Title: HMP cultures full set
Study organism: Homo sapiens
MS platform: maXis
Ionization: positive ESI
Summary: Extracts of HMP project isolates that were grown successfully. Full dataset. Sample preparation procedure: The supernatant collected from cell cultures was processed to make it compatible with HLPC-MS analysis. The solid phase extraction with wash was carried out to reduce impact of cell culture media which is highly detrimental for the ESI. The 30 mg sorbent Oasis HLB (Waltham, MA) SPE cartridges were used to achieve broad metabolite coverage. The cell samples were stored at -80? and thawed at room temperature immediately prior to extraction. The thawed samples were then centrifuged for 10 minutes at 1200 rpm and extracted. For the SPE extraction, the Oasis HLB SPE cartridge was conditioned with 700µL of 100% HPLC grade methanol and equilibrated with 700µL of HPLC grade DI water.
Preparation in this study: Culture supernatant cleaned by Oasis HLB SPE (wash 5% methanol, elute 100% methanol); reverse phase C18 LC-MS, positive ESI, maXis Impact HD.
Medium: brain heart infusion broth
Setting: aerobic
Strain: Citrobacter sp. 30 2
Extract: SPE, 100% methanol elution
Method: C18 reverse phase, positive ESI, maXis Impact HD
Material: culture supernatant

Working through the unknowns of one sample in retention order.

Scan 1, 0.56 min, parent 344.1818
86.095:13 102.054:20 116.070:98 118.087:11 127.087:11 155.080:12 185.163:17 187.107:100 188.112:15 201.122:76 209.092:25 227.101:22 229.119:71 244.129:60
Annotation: Best ion formula, uncertain: C15H26N3O6+. Estimated probability 0.87.
Fragment ions: m/z 86.095 C5H12N+; m/z 102.054 C4H8NO2+; m/z 116.070 C5H10NO2+; m/z 118.087 C5H12NO2+; m/z 127.087 C6H11N2O+; m/z 185.163 C10H21N2O+; m/z 187.107 C8H15N2O3+; m/z 201.122 C9H17N2O3+; m/z 209.092 C10H13N2O3+; m/z 227.101 C10H15N2O4+; m/z 229.119 C10H17N2O4+; m/z 244.129 C10H18N3O4+

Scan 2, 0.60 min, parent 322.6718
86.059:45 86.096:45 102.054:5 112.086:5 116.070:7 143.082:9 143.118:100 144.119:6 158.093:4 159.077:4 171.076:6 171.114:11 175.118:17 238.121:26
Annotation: By mass alone: 116.070 C5H10NO2+, 102.054 C4H8NO2+, 86.096 C5H12N+, 86.059 C4H8NO+. Formula: undetermined. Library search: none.

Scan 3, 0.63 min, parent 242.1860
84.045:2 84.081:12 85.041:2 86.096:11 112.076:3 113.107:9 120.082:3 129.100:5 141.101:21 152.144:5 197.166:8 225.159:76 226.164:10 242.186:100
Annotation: C12H24N3O2+; most likely C12H23N3O2 as [M+H]+. No structure assigned. Estimated probability 0.73.
Fragment ions: m/z 84.081 C5H10N+; m/z 86.096 C5H12N+; m/z 112.076 C6H10NO+; m/z 113.107 C6H13N2+; m/z 152.144 C10H18N+ (C2H6N2O2 lost); m/z 225.159 C12H21N2O2+ (NH3 lost); m/z 242.186 C12H24N3O2+ precursor
Candidates for C12H23N3O2 [M+H]+, with the chance of each: 3-(4-aminobutyl)-6-(2-methylpropyl)piperazine-2,5-dione, CC(C)CC1NC(=O)C(CCCCN)NC1=O: 0.40; 3-(4-aminobutyl)-6-[(2S)-butan-2-yl]piperazine-2,5-dione, CCC(C)C1NC(=O)C(CCCCN)NC1=O (in silico): 0.10; other: 0.50

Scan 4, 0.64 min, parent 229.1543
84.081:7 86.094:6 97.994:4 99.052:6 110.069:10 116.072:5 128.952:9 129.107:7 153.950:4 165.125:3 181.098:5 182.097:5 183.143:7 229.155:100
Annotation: The ion is C11H21N2O3+. This scan alone may not settle the call.

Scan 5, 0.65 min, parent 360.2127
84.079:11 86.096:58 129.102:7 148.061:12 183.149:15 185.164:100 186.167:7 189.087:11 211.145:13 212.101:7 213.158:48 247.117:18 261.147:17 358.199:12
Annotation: [M+H]+ of C16H29N3O6; a weak lead is Ile-Val-Glu, CCC(C)C(N)C(=O)NC(C(=O)NC(CCC(=O)O)C(=O)O)C(C)C or something close to it. Estimated probability 0.51.
Fragment ions: m/z 84.079 C5H10N+; m/z 86.096 C5H12N+; m/z 129.102 C6H13N2O+; m/z 183.149 C10H19N2O+; m/z 185.164 C10H21N2O+; m/z 189.087 C7H13N2O4+; m/z 211.145 C11H19N2O2+; m/z 212.101 C9H14N3O3+; m/z 213.158 C11H21N2O2+; m/z 247.117 C11H19O6+; m/z 261.147 C14H19N3O2+•
Candidates for C16H29N3O6 [M+H]+, with the chance of each: Leu-Val-Glu, CC(C)CC(N)C(=O)NC(C(=O)NC(CCC(=O)O)C(=O)O)C(C)C: 0.18; Ile-Val-Glu, CCC(C)C(N)C(=O)NC(C(=O)NC(CCC(=O)O)C(=O)O)C(C)C: 0.09; Val-Leu-Glu, CC(C)CC(NC(=O)C(N)C(C)C)C(=O)NC(CCC(=O)O)C(=O)O: 0.04; other: 0.69

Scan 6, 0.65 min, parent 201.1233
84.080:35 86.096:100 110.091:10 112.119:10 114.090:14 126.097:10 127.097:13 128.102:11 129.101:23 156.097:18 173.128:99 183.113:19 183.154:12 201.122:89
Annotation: C9H17N2O3+; most likely C9H16N2O3 as [M+H]+. No structure assigned. Likely class: Carboxylic acids and derivatives. Estimated probability 0.79.
Fragment ions: m/z 84.080 C5H10N+; m/z 86.096 C5H12N+; m/z 114.090 C6H12NO+ (C3H5NO2 lost); m/z 129.101 C6H13N2O+ (C3H4O2 lost); m/z 173.128 C8H17N2O2+ (CO lost); m/z 183.113 C9H15N2O2+ (H2O lost); m/z 201.122 C9H17N2O3+ precursor
Candidates, with the chance of each: Serylleucine, CC(C)CC(NC(=O)C(N)CO)C(=O)O as [M+H-H2O]+: 0.13; CC(C)CC1N=C(O)C(CO)N=C1O as [M+H]+: 0.09; Cyclo-(Ile-Ser), CCC(C)C1NC(=O)C(CO)NC1=O as [M+H]+: 0.03; other: 0.75

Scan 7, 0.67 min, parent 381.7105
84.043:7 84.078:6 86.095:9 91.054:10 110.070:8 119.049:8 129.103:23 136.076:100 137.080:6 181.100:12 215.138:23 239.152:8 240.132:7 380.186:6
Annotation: By mass alone: 129.103 C6H13N2O+, 91.054 C7H7+, 86.095 C5H12N+. Formula: undetermined. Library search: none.

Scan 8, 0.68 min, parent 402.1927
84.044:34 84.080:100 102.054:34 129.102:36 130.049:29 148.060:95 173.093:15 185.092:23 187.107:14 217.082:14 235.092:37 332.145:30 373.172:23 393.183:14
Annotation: By mass alone: 102.054 C4H8NO2+, 84.080 C5H10N+. Formula: undetermined. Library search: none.

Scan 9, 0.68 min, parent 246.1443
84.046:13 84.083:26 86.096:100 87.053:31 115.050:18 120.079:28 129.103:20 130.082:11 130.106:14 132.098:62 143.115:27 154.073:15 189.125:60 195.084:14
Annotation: C10H20N3O4+; most likely C10H19N3O4 as [M+H]+. No structure assigned.

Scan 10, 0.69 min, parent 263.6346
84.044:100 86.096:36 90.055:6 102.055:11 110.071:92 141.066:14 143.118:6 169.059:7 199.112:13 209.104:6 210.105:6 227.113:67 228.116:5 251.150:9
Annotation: Formula: undetermined. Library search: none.

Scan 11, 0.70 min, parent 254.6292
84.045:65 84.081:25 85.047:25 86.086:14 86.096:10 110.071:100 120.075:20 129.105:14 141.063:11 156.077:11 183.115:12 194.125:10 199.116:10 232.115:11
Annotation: Formula: undetermined. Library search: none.

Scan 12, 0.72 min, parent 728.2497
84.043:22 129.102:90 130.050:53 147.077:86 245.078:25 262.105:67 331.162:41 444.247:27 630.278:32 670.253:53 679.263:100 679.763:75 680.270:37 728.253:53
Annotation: By mass alone: 130.050 C5H8NO3+. Formula: undetermined. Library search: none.

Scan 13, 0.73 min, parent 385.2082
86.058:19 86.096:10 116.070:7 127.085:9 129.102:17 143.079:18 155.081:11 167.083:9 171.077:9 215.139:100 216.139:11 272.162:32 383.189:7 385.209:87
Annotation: Best ion formula, uncertain: C17H29N4O6+. This ion alone may not settle the call. Estimated probability 0.70.
Fragment ions: m/z 86.096 C5H12N+; m/z 116.070 C5H10NO2+; m/z 127.085 C6H11N2O+; m/z 129.102 C6H13N2O+; m/z 155.081 C7H11N2O2+; m/z 171.077 C7H11N2O3+; m/z 215.139 C10H19N2O3+; m/z 216.139 C14H18NO+; m/z 385.209 C17H29N4O6+ precursor

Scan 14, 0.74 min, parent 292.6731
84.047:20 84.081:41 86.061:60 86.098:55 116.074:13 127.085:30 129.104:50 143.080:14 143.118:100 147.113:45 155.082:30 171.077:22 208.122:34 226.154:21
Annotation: By mass alone: 86.061 C4H8NO+, 84.081 C5H10N+. Formula: undetermined. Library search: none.

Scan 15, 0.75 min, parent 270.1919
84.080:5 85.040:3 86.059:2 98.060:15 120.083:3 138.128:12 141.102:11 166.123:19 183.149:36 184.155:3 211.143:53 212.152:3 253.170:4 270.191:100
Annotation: [M+H]+ of C12H23N5O2; a weak lead is cyclo(L-Leu-Arg), CC(C)CC1NC(=O)C(CCCNC(=N)N)NC1=O or something close to it. Likely class: Carboxylic acids and derivatives. Estimated probability 0.52.
Fragment ions: m/z 84.080 C5H10N+; m/z 85.040 C3H5N2O+; m/z 86.059 C4H8NO+; m/z 98.060 C5H8NO+; m/z 138.128 C9H16N+; m/z 141.102 C7H13N2O+; m/z 166.123 C10H16NO+; m/z 183.149 C10H19N2O+ (C2H5N3O lost); m/z 211.143 C11H19N2O2+ (CH5N3 lost); m/z 270.191 C12H24N5O2+ precursor
Candidates for C12H23N5O2 [M+H]+, with the chance of each: cyclo(L-Leu-Arg), CC(C)CC1NC(=O)C(CCCNC(=N)N)NC1=O: 0.44; CCC(C)C1NC(=O)C(CCCNC(=N)N)NC1=O (in silico): 0.07; other: 0.49

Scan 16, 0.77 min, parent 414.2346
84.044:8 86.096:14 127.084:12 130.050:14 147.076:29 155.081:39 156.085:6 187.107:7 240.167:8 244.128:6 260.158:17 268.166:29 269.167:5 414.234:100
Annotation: [M+H]+ of C18H31N5O6; a weak lead is CC(C)CC(NC(=O)CNC(=O)C1CCCN1)C(=O)NC(CCC(N)=O)C(=O)O or something close to it. Likely class: Polypeptides. Estimated probability 0.50.
Fragment ions: m/z 84.044 C4H6NO+; m/z 86.096 C5H12N+; m/z 130.050 C5H8NO3+; m/z 147.076 C5H11N2O3+; m/z 155.081 C7H11N2O2+; m/z 187.107 C8H15N2O3+; m/z 240.167 C7H22N5O4+; m/z 244.128 C10H18N3O4+; m/z 260.158 C11H22N3O4+; m/z 268.166 C13H22N3O3+; m/z 414.234 C18H32N5O6+ precursor
Candidates for C18H31N5O6 [M+H]+, with the chance of each: CC(C)CC(NC(=O)CNC(=O)C1CCCN1)C(=O)NC(CCC(N)=O)C(=O)O: 0.23; CCC(C)C(NC(=O)CNC(=O)C1CCCN1)C(=O)NC(CCC(N)=O)C(=O)O (in silico): 0.04; other: 0.73

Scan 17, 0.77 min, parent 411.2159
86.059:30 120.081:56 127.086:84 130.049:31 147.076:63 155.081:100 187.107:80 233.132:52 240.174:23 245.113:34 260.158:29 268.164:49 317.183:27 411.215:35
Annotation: By mass alone: 130.049 C5H8NO3+, 120.081 C8H10N+, 86.059 C4H8NO+. Formula: undetermined. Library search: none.

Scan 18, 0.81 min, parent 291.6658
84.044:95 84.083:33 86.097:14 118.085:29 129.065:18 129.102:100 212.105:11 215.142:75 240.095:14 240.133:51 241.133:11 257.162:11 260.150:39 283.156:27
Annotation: By mass alone: 86.097 C5H12N+, 84.044 C4H6NO+. Formula: undetermined. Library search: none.

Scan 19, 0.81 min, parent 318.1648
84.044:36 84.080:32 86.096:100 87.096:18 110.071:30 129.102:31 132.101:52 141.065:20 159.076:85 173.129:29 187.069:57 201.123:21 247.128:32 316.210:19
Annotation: C13H24N3O6+; most likely C13H23N3O6 as [M+H]+. No structure assigned. Estimated probability 0.79.
Fragment ions: m/z 84.044 C4H6NO+; m/z 84.080 C5H10N+; m/z 86.096 C5H12N+; m/z 110.071 C5H8N3+; m/z 129.102 C6H13N2O+; m/z 132.101 C6H14NO2+; m/z 141.065 C6H9N2O2+; m/z 159.076 C6H11N2O3+; m/z 173.129 C8H17N2O2+; m/z 201.123 C9H17N2O3+; m/z 247.128 C10H19N2O5+ (C3H5NO lost)
Candidates for C13H23N3O6 [M+H]+, with the chance of each: Ala-Asp-Leu, CC(C)CC(NC(=O)C(CC(=O)O)NC(=O)C(C)N)C(=O)O: 0.14; Gly-Glu-Leu, CC(C)CC(NC(=O)C(CCC(=O)O)NC(=O)CN)C(=O)O: 0.11; Leu-Glu-Gly, CC(C)CC(N)C(=O)NC(CCC(=O)O)C(=O)NCC(=O)O: 0.08; Glu-Gly-Leu, CC(C)CC(NC(=O)CNC(=O)C(N)CCC(=O)O)C(=O)O: 0.07; Gly-Glu-Ile, CCC(C)C(NC(=O)C(CCC(=O)O)NC(=O)CN)C(=O)O: 0.05; other: 0.55

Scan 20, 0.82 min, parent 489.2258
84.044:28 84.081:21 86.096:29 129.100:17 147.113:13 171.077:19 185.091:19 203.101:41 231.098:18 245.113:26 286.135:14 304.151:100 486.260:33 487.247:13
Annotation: By mass alone: 86.096 C5H12N+, 84.081 C5H10N+. Formula: undetermined. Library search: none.

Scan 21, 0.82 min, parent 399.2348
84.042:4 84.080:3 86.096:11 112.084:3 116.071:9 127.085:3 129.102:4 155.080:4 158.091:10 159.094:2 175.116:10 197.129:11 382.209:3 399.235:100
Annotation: [M+H]+ of C17H30N6O5; probably Pyroglutamylisoleucylarginine, CCC(C)C(NC(=O)C1CCC(=O)N1)C(=O)NC(CCCN=C(N)N)C(=O)O or a near isomer. Likely class: Polypeptides. Estimated probability 0.80.
Fragment ions: m/z 84.080 C5H10N+; m/z 86.096 C5H12N+; m/z 116.071 C5H10NO2+; m/z 129.102 C6H13N2O+; m/z 155.080 C5H9N5O+•; m/z 158.091 C6H12N3O2+; m/z 197.129 C10H17N2O2+; m/z 382.209 C17H28N5O5+ (NH3 lost); m/z 399.235 C17H31N6O5+ precursor
Candidates for C17H30N6O5 [M+H]+, with the chance of each: CC(C)CC(NC(=O)C1CCC(=O)N1)C(=O)NC(CCCN=C(N)N)C(=O)O: 0.13; Pyroglutamylisoleucylarginine, CCC(C)C(NC(=O)C1CCC(=O)N1)C(=O)NC(CCCN=C(N)N)C(=O)O: 0.08; other: 0.79

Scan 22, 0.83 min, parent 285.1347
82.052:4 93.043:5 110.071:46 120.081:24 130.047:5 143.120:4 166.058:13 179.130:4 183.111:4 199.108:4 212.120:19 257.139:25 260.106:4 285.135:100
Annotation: C15H17N4O2+; most likely C15H16N4O2 as [M+H]+. No structure assigned. Likely class: Carboxylic acids and derivatives. Estimated probability 0.75.
Fragment ions: m/z 93.043 C5H5N2+; m/z 110.071 C5H8N3+; m/z 120.081 C8H10N+; m/z 257.139 C14H17N4O+ (CO lost); m/z 285.135 C15H17N4O2+ precursor
Candidates for C15H16N4O2 [M+H]+, with the chance of each: CYCLO(-HIS-PHE), O=C1NC(Cc2cnc[nH]2)C(=O)NC1Cc1ccccc1: 0.38; other: 0.62

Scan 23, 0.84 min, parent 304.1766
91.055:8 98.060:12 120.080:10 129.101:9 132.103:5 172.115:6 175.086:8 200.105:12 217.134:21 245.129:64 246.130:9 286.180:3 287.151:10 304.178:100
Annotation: [M+H]+ of C15H21N5O2; probably N=C(N)NCCCC1NC(=O)C(Cc2ccccc2)NC1=O or a near isomer. Likely class: Carboxylic acids and derivatives. Estimated probability 0.72.
Fragment ions: m/z 91.055 C7H7+; m/z 98.060 C5H8NO+; m/z 120.080 C8H10N+; m/z 175.086 C10H11N2O+; m/z 200.105 C11H12N4+•; m/z 217.134 C13H17N2O+ (C2H5N3O lost); m/z 245.129 C14H17N2O2+ (CH5N3 lost); m/z 287.151 C15H19N4O2+ (NH3 lost); m/z 304.178 C15H22N5O2+ precursor
Candidates for C15H21N5O2 [M+H]+, with the chance of each: N=C(N)NCCCC1NC(=O)C(Cc2ccccc2)NC1=O: 0.72; other: 0.28

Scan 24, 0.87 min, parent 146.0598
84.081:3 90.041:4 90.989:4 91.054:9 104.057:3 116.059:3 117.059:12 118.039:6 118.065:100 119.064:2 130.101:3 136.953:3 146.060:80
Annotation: The ion is C9H8NO+. This scan alone may not settle the call. Estimated probability 0.98.
Fragment ions: m/z 91.054 C7H7+ (C2HNO lost); m/z 118.065 C8H8N+ (CO lost); m/z 146.060 C9H8NO+ precursor

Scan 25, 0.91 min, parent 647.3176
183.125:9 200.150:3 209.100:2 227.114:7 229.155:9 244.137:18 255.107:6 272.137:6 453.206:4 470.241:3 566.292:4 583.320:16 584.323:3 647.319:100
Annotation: Best ion formula, uncertain: C26H47N8O9S+. Estimated probability 0.82.
Fragment ions: m/z 200.150 C8H18N5O+; m/z 227.114 C9H15N4O3+; m/z 229.155 C11H21N2O3+; m/z 647.319 C26H47N8O9S+ precursor

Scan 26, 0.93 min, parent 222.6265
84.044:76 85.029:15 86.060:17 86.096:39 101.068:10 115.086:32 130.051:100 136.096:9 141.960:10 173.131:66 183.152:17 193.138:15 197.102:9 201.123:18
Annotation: Formula: undetermined. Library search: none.

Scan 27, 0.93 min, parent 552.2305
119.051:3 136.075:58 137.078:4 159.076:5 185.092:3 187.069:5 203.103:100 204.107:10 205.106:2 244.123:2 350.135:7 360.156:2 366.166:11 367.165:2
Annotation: [M+H]+ of C24H33N5O10; a weak lead is CC(NC(=O)C(N)CC(=O)O)C(=O)NC(Cc1ccc(O)cc1)C(=O)N1CCCC1C(=O)NC(CO)C(=O)O or something close to it. Likely class: Polypeptides. Estimated probability 0.55.
Fragment ions: m/z 136.075 C8H10NO+; m/z 159.076 C6H11N2O3+; m/z 203.103 C8H15N2O4+; m/z 350.135 C16H20N3O6+; m/z 366.166 C17H24N3O6+
Candidates for C24H33N5O10 [M+H]+, with the chance of each: CC(NC(=O)C(N)CC(=O)O)C(=O)NC(Cc1ccc(O)cc1)C(=O)N1CCCC1C(=O)NC(CO)C(=O)O: 0.55; other: 0.45

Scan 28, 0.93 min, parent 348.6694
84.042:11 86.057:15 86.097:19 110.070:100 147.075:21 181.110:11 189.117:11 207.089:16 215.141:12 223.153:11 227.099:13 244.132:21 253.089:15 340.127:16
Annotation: By mass alone: 86.097 C5H12N+. Formula: undetermined. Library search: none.

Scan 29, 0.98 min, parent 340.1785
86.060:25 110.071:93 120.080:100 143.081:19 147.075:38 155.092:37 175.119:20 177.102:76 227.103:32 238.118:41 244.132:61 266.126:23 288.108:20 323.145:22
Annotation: [M+H]+ of C18H21N5O2; probably Alogliptin, Cn1c(=O)cc(N2CCCC(N)C2)n(Cc2ccccc2C#N)c1=O or a near isomer. This scan alone may not settle the call. Estimated probability 0.74.
Fragment ions: m/z 86.060 C4H8NO+; m/z 110.071 C5H8N3+; m/z 120.080 C8H10N+; m/z 143.081 C6H11N2O2+; m/z 155.092 C6H11N4O+; m/z 175.119 C6H15N4O2+; m/z 177.102 C10H13N2O+; m/z 227.103 C13H13N3O+•; m/z 244.132 C15H18NO2+ (C3H4N4 lost); m/z 266.126 C16H16N3O+ (C2H6N2O lost)
Candidates for C18H21N5O2 [M+H]+, with the chance of each: Alogliptin, Cn1c(=O)cc(N2CCCC(N)C2)n(Cc2ccccc2C#N)c1=O: 0.40; other: 0.60
